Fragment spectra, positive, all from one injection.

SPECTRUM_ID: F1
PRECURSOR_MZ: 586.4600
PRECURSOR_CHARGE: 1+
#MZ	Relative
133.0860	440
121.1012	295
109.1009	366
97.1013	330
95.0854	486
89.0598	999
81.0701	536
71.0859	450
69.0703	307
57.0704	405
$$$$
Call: Low-mass fragments fit 109.1009 C8H13+, 97.1013 C7H13+, 95.0854 C7H11+, 89.0598 C4H9O2+, 81.0701 C6H9+, 71.0859 C5H11+, 69.0703 C5H9+, 57.0704 C4H9+. RT 5.4 min.

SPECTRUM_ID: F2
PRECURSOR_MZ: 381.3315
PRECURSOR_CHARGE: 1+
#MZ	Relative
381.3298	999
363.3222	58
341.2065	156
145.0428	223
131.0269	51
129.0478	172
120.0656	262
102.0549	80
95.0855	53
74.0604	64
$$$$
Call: Losses from the precursor: H2O to 363.3222. Low-mass fragments fit 120.0656 C4H10NO3+, 102.0549 C4H8NO2+, 95.0855 C7H11+, 74.0604 C3H8NO+. RT 5.4 min.

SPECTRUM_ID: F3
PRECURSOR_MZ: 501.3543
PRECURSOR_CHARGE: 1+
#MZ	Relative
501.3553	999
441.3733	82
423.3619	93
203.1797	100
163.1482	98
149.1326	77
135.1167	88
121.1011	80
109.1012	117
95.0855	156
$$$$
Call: Best ion formula, uncertain: C29H50NaO5+. RT 5.5 min.
Assigned peaks: 95.0855 = C7H11+ | 109.1012 = C8H13+ | 135.1167 = C10H15+ | 149.1326 = C11H17+ | 163.1482 = C12H19+ | 203.1797 = C15H23+ | 423.3619 = C28H48NaO+ (loss of CH2O4) | 501.3553 = precursor

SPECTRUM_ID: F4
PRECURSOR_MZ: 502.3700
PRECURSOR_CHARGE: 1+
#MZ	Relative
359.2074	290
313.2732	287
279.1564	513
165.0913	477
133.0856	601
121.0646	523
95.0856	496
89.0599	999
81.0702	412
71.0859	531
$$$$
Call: Ranked ion formulas (unconfirmed): C27H52NO7+ (score 0.15, explains 85%). Low-mass fragments fit 95.0856 C7H11+, 89.0599 C4H9O2+, 81.0702 C6H9+, 71.0859 C5H11+. RT 5.4 min.

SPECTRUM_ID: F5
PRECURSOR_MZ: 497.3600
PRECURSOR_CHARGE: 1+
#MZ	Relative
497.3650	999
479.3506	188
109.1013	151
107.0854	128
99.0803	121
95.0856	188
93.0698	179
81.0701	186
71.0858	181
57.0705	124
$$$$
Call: Ranked ion formulas (unconfirmed): C27H49N2O6+ (score 0.19, explains 96%). Losses from the precursor: H2O to 479.3506. Low-mass fragments fit 109.1013 C8H13+, 107.0854 C8H11+, 95.0856 C7H11+, 93.0698 C7H9+, 81.0701 C6H9+, 71.0858 C5H11+, 57.0705 C4H9+. RT 5.5 min.

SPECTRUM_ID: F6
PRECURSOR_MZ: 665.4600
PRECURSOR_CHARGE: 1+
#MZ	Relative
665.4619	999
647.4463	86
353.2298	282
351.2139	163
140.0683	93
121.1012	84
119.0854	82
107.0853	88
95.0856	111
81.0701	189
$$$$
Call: Best ion formula, uncertain: C36H66NaO9+. RT 5.2 min.
Assigned peaks: 81.0701 = C6H9+ | 95.0856 = C7H11+ | 107.0853 = C8H11+ | 119.0854 = C9H11+ | 647.4463 = C36H64NaO8+ (loss of H2O) | 665.4619 = precursor

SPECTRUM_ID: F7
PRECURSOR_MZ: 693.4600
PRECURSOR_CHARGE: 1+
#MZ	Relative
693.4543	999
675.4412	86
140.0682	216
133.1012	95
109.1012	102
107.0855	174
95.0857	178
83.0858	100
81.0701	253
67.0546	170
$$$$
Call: Low-mass fragments fit 133.1012 C10H13+, 109.1012 C8H13+, 107.0855 C8H11+, 95.0857 C7H11+, 83.0858 C6H11+, 81.0701 C6H9+, 67.0546 C5H7+. RT 5.2 min.

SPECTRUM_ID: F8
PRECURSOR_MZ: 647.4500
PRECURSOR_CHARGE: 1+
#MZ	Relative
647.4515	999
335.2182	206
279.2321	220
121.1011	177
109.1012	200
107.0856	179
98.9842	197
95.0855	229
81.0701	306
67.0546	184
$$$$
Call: Best ion formula, uncertain: C36H64NaO8+. A better scan would help confirm this. RT 5.3 min.
Assigned peaks: 67.0546 = C5H7+ | 81.0701 = C6H9+ | 95.0855 = C7H11+ | 107.0856 = C8H11+ | 109.1012 = C8H13+ | 279.2321 = C18H31O2+ | 335.2182 = C18H32NaO4+ | 647.4515 = precursor

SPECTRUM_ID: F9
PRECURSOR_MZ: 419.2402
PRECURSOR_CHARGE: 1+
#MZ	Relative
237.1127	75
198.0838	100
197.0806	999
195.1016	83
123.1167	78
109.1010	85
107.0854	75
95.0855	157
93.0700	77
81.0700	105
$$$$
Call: Likely formula C24H34O6 ([M+H]+, ion C24H35O6+). Likely class: Prenol lipids. RT 5.3 min.
Assigned peaks: 81.0700 = C6H9+ | 93.0700 = C7H9+ | 95.0855 = C7H11+ | 107.0854 = C8H11+ | 109.1010 = C8H13+ | 123.1167 = C9H15+ | 195.1016 = C11H15O3+ | 197.0806 = C10H13O4+ | 237.1127 = C13H17O4+ (loss of C11H18O2)
Possible structures for C24H34O6 [M+H]+ (probability): COC1=C(OC)C(=O)C(CC=C(C)CCC=C(C)CCCC(C)C(=O)O)=C(C)C1=O (in silico) 0.11 | something else 0.89

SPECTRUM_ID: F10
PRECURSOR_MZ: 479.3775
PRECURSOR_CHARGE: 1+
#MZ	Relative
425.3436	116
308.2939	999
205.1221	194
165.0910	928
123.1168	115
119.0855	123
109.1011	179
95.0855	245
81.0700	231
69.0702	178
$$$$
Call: Losses from the precursor: 3 H2O to 425.3436. Low-mass fragments fit 123.1168 C9H15+, 119.0855 C9H11+, 109.1011 C8H13+, 95.0855 C7H11+, 81.0700 C6H9+, 69.0702 C5H9+. RT 5.3 min.

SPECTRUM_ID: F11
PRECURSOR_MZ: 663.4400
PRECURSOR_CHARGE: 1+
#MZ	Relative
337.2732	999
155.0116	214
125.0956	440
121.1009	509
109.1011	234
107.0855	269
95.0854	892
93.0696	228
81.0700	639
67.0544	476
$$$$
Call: Low-mass fragments fit 109.1011 C8H13+, 107.0855 C8H11+, 95.0854 C7H11+, 93.0696 C7H9+, 81.0700 C6H9+, 67.0544 C5H7+. RT 5.3 min.

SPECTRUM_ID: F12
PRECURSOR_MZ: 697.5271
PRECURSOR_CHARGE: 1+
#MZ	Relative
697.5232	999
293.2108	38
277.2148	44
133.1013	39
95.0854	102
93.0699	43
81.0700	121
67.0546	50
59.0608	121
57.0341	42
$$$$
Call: Low-mass fragments fit 133.1013 C10H13+, 95.0854 C7H11+, 93.0699 C7H9+, 81.0700 C6H9+, 67.0546 C5H7+, 59.0608 C2H7N2+, 57.0341 C3H5O+. RT 5.4 min.

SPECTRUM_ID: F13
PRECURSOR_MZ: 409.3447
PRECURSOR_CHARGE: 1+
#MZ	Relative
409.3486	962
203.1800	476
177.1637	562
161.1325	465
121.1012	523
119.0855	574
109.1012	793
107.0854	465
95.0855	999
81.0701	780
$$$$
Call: The ion is C29H45O+. A better scan would help confirm this. RT 5.2 min.
Assigned peaks: 81.0701 = C6H9+ | 95.0855 = C7H11+ | 107.0854 = C8H11+ | 109.1012 = C8H13+ | 119.0855 = C9H11+ | 161.1325 = C12H17+ | 177.1637 = C13H21+ | 203.1800 = C15H23+ | 409.3486 = precursor

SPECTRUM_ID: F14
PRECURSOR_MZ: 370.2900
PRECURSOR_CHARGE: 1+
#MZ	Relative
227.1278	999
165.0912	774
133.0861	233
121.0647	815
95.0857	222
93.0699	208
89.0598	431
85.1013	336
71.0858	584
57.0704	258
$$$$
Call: Low-mass fragments fit 95.0857 C7H11+, 93.0699 C7H9+, 89.0598 C4H9O2+, 85.1013 C6H13+, 71.0858 C5H11+, 57.0704 C4H9+. RT 5.4 min.

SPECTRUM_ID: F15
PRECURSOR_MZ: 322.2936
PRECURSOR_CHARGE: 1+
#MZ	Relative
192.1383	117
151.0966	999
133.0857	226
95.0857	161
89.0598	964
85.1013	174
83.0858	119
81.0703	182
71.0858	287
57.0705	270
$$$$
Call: Tentatively 2-[2-(2-undecoxyethoxy)ethoxy]ethanol, CCCCCCCCCCCOCCOCCOCCO or a related isomer (C17H36O4, [M+NH4]+). Likely class: Organooxygen compounds. RT 5.4 min.
Assigned peaks: 57.0705 = C4H9+ | 71.0858 = C5H11+ | 81.0703 = C6H9+ | 83.0858 = C6H11+ | 85.1013 = C6H13+ | 95.0857 = C7H11+ | 151.0966 = C6H15O4+ (loss of C11H25N)
Possible structures for C17H36O4 [M+NH4]+ (probability): 2-[2-(2-undecoxyethoxy)ethoxy]ethanol, CCCCCCCCCCCOCCOCCOCCO 0.68 | something else 0.32

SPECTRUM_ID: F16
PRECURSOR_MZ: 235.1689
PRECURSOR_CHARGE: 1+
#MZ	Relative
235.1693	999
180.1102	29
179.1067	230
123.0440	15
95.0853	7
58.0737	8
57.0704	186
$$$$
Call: [M+H]+ of C15H22O2, probably 3,5-Ditert-butyl-4-hydroxybenzaldehyde, CC(C)(C)c1cc(C=O)cc(C(C)(C)C)c1O. RT 5.2 min.
Assigned peaks: 57.0704 = C4H9+ (*C(C)(C)C) | 123.0440 = C7H7O2+ (loss of C8H16) | 179.1067 = C11H15O2+ (*c1cc(C=O)cc(C(C)(C)C)c1O) | 235.1693 = precursor
Possible structures for C15H22O2 [M+H]+ (probability): 3,5-Ditert-butyl-4-hydroxybenzaldehyde, CC(C)(C)c1cc(C=O)cc(C(C)(C)C)c1O 0.88 | 3,5-Di-tert-butylsalicylaldehyde, CC(C)(C)c1cc(C=O)c(O)c(C(C)(C)C)c1 0.06 | something else 0.06

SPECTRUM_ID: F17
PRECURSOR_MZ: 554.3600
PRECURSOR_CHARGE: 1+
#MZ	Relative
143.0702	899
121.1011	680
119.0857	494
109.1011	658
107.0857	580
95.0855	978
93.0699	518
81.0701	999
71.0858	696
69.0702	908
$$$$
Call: Ranked ion formulas (unconfirmed): C30H53NO6P+ (score 0.37, explains 100%). Low-mass fragments fit 119.0857 C9H11+, 109.1011 C8H13+, 107.0857 C8H11+, 95.0855 C7H11+, 93.0699 C7H9+, 81.0701 C6H9+, 71.0858 C5H11+, 69.0702 C5H9+. RT 5.4 min.

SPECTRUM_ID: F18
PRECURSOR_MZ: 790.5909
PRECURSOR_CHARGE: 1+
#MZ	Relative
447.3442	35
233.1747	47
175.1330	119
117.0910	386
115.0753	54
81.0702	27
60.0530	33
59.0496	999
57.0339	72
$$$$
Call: [M+NH4]+ of C39H80O14, probably CC(O)COC(C)COC(C)COC(C)COC(C)COC(C)COC(C)COC(C)COC(C)COC(C)COC(C)COC(C)COC(C)CO. Likely class: Organooxygen compounds. RT 5.2 min.
Assigned peaks: 57.0339 = C3H5O+ | 59.0496 = C3H7O+ | 115.0753 = C6H11O2+ | 117.0910 = C6H13O2+ | 175.1330 = C9H19O3+ | 233.1747 = C12H25O4+
Possible structures for C39H80O14 [M+NH4]+ (probability): CC(O)COC(C)COC(C)COC(C)COC(C)COC(C)COC(C)COC(C)COC(C)COC(C)COC(C)COC(C)COC(C)CO 0.77 | something else 0.23

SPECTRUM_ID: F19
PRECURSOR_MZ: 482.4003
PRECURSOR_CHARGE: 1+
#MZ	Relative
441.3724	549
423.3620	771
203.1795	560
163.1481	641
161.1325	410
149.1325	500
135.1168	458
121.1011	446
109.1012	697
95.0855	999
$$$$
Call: The ion is C25H56NO7+. Likely class: Organooxygen compounds. A better scan would help confirm this. RT 5.5 min.
Assigned peaks: 95.0855 = C7H11+ | 109.1012 = C8H13+ | 135.1168 = C10H15+ | 149.1325 = C11H17+ | 161.1325 = C12H17+ | 163.1481 = C12H19+ | 203.1795 = C15H23+

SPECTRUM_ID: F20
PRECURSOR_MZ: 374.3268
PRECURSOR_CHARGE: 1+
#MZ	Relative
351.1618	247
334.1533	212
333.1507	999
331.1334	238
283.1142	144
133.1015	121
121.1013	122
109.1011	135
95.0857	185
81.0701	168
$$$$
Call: Low-mass fragments fit 133.1015 C10H13+, 109.1011 C8H13+, 95.0857 C7H11+, 81.0701 C6H9+. RT 5.2 min.

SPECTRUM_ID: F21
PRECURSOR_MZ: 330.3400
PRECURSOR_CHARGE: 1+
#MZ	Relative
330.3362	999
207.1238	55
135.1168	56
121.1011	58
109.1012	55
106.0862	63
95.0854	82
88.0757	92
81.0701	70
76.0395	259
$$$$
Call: Best ion formula, uncertain: C20H44NO2+. RT 5.2 min.
Assigned peaks: 76.0395 = C2H6NO2+ | 81.0701 = C6H9+ | 88.0757 = C4H10NO+ | 95.0854 = C7H11+ | 106.0862 = C4H12NO2+ | 109.1012 = C8H13+ | 135.1168 = C10H15+ (loss of C10H29NO2) | 330.3362 = precursor

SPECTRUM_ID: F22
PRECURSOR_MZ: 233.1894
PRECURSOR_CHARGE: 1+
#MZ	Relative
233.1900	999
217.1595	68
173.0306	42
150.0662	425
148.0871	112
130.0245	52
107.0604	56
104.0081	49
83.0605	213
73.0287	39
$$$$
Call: The ion is C16H25O+. A better scan would help confirm this. RT 5.4 min.

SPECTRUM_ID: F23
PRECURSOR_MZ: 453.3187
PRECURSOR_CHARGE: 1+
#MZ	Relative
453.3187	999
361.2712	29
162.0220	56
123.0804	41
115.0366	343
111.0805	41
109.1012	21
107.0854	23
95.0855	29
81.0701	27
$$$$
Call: Best ion formula, uncertain: C24H46NaO6+. RT 5.3 min.
Assigned peaks: 81.0701 = C6H9+ | 95.0855 = C7H11+ | 107.0854 = C8H11+ | 109.1012 = C8H13+ | 111.0805 = C7H11O+ | 115.0366 = C3H8NaO3+ | 123.0804 = C8H11O+ | 453.3187 = precursor

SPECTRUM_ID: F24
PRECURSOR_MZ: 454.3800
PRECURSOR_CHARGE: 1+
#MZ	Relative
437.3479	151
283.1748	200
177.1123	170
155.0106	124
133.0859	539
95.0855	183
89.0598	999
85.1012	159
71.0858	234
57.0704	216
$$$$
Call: Low-mass fragments fit 95.0855 C7H11+, 89.0598 C4H9O2+, 85.1012 C6H13+, 71.0858 C5H11+, 57.0704 C4H9+. RT 5.4 min.

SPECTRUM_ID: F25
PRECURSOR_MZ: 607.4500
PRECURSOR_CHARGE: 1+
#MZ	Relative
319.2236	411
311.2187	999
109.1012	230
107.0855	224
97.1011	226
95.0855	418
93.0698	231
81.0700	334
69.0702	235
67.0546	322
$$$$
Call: Best ion formula, uncertain: C34H64NaO7+. A better scan would help confirm this. RT 5.3 min.
Assigned peaks: 67.0546 = C5H7+ | 69.0702 = C5H9+ | 81.0700 = C6H9+ | 93.0698 = C7H9+ | 95.0855 = C7H11+ | 97.1011 = C7H13+ | 107.0855 = C8H11+ | 109.1012 = C8H13+ | 311.2187 = C16H32NaO4+ | 319.2236 = C18H32NaO3+

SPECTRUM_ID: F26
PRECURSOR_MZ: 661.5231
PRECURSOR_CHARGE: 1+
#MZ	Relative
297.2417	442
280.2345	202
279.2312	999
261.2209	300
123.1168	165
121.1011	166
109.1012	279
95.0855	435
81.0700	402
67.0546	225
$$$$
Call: Ranked ion formulas (unconfirmed): C37H73O9+ (score 0.52, explains 95%). The first would be C37H72O9 as [M+H]+. If C37H73O9+: peaks explained: 297.2417 C18H33O3+, 279.2312 C18H31O2+, 261.2209 C18H29O+, 123.1168 C9H15+, 109.1012 C8H13+, 95.0855 C7H11+, 81.0700 C6H9+, 67.0546 C5H7+. RT 5.2 min.

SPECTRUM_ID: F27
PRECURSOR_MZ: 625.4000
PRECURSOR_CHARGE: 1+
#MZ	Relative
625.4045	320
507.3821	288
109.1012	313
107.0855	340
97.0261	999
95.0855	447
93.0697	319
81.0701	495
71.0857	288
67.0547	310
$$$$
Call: Low-mass fragments fit 109.1012 C8H13+, 107.0855 C8H11+, 95.0855 C7H11+, 93.0697 C7H9+, 81.0701 C6H9+, 71.0857 C5H11+, 67.0547 C5H7+. RT 5.3 min.

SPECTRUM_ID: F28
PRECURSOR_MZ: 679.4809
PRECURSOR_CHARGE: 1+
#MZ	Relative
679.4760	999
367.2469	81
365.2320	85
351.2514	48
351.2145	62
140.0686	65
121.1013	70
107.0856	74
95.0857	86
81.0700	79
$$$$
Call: Low-mass fragments fit 107.0856 C8H11+, 95.0857 C7H11+, 81.0700 C6H9+. RT 5.2 min.

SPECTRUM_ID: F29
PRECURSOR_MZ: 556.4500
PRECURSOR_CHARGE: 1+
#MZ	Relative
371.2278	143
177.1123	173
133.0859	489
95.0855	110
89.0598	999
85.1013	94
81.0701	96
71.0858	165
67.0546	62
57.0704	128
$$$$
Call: Low-mass fragments fit 95.0855 C7H11+, 89.0598 C4H9O2+, 85.1013 C6H13+, 81.0701 C6H9+, 71.0858 C5H11+, 67.0546 C5H7+, 57.0704 C4H9+. RT 5.4 min.

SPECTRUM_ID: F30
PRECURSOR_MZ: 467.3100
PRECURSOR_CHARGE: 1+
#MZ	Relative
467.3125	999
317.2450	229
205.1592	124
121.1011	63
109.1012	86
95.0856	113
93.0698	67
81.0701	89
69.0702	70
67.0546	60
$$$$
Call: Ranked ion formulas (unconfirmed): C25H43N2O6+ (score 0.16, explains 100%). Low-mass fragments fit 109.1012 C8H13+, 95.0856 C7H11+, 93.0698 C7H9+, 81.0701 C6H9+, 69.0702 C5H9+, 67.0546 C5H7+. RT 5.4 min.

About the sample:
Organism: Mus musculus
Mass spectrometer: Q Exactive
Preparation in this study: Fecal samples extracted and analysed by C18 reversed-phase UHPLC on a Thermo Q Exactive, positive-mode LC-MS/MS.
This injection: time: before sleep disruption; strain: C57BL/6N; medium: regular chow diet; method: C18 RP UHPLC, Q Exactive, positive mode; latitude and longitude as deposited: 42.06 N, 87.67 W; material: feces; treatment: sleep disruption
Project: ONR MouseStudy
